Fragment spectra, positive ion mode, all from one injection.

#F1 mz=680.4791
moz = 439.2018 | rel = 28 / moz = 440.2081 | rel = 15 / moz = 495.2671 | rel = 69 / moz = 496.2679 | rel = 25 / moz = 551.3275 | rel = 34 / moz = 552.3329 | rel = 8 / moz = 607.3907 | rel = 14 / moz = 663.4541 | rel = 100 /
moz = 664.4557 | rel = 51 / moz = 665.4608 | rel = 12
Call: Precursor loses NH3 to 663.4541. Peaks explained: 663.4541 C42H64O4P+, 551.3275 C34H48O4P+, 495.2671 C30H40O4P+. Likely Tris(2,4-di-tert-butylphenyl)phosphate, CC(C)(C)c1ccc(OP(=O)(Oc2ccc(C(C)(C)C)cc2C(C)(C)C)Oc2ccc(C(C)(C)C)cc2C(C)(C)C)c(C(C)(C)C)c1 (C42H63O4P, [M+NH4]+). Class: Organic phosphoric acids and derivatives. Confidence 0.83. Eluted at 11.1 min.
Structure candidates for C42H63O4P [M+NH4]+, most likely first: Tris(2,4-di-tert-butylphenyl)phosphate, CC(C)(C)c1ccc(OP(=O)(Oc2ccc(C(C)(C)C)cc2C(C)(C)C)Oc2ccc(C(C)(C)C)cc2C(C)(C)C)c(C(C)(C)C)c1: 83%; none of these: 17%

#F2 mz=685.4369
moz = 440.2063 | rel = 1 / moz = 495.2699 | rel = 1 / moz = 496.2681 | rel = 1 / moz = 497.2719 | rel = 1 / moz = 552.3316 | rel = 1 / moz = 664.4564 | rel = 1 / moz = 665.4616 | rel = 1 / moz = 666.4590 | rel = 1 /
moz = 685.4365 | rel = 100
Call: Likely Tris(2,4-di-tert-butylphenyl)phosphate, CC(C)(C)c1ccc(OP(=O)(Oc2ccc(C(C)(C)C)cc2C(C)(C)C)Oc2ccc(C(C)(C)C)cc2C(C)(C)C)c(C(C)(C)C)c1 (C42H63O4P, [M+Na]+). Eluted at 11.2 min.

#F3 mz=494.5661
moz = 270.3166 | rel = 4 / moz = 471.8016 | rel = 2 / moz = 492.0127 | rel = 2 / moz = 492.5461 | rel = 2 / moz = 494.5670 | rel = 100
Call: The ion is C34H72N+. Eluted at 11.4 min.

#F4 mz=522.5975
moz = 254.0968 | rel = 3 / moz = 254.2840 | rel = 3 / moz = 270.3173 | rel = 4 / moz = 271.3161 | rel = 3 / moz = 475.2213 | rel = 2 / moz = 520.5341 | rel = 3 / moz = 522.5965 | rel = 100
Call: Tentative composition C36H76N+. Eluted at 11.4 min.

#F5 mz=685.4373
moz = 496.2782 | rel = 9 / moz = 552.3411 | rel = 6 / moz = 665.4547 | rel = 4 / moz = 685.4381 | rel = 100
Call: Tentative composition C42H63NaO4P+. This ion alone may not settle the call. Eluted at 11.7 min.

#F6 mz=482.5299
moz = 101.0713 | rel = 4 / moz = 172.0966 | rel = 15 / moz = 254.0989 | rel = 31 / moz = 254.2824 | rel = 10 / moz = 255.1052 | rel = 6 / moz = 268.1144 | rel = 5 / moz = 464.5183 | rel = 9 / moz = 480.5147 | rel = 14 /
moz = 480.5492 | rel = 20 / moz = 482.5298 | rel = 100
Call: Precursor loses H2O to 464.5183. Small ions: 101.0713 C4H9N2O+. Eluted at 11.8 min.

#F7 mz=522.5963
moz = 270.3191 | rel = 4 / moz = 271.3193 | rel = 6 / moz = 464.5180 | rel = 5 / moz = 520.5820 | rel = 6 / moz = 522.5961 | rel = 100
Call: The ion is C36H76N+. Eluted at 11.9 min.

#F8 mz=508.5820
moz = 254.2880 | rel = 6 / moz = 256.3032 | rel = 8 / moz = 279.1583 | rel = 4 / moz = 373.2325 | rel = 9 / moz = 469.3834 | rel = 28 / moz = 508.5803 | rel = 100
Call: Tentative composition C35H74N+. Eluted at 11.9 min.

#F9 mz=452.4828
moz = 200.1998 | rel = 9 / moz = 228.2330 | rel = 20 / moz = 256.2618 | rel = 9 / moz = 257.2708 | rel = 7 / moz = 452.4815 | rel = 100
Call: [M+H]+ of C30H61NO; a weak lead is N-hexadecyltetradecanamide, CCCCCCCCCCCCCCCCNC(=O)CCCCCCCCCCCCC or something close to it. Class: Fatty Acyls. Confidence 0.52. Eluted at 12.2 min.
Structure candidates for C30H61NO [M+H]+, most likely first: N-hexadecyltetradecanamide, CCCCCCCCCCCCCCCCNC(=O)CCCCCCCCCCCCC: 27%; N-octadecyldodecanamide, CCCCCCCCCCCCCCCCCCNC(=O)CCCCCCCCCCC: 18%; N-tetradecylhexadecanamide, CCCCCCCCCCCCCCCC(=O)NCCCCCCCCCCCCCC: 9%; none of these: 46%

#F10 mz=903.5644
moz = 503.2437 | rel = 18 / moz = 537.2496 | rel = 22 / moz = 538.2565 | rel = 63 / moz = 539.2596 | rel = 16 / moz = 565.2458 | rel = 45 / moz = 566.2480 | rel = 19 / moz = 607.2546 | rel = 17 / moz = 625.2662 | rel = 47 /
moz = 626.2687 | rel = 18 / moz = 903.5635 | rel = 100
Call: Tentative composition C55H75N4O7+. A better scan would help confirm this. Confidence 0.75. Eluted at 12.3 min.
Structure candidates for C55H74N4O7 [M+H]+, most likely first: C=Cc1c(C)c2cc3nc(c4c5nc(cc6[nH]c(cc1[nH]2)c(C)c6CC)C(C)=C5C(=O)OC4(O)C(=O)OC)C(CCC(=O)OCC=C(C)CCCC(C)CCCC(C)CCCC(C)C)C3C: 16%; none of these: 84%

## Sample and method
Organism: Cyanobacteria
Instrument: maXis
Dataset: Cyanobacteria Plate 32 33 34
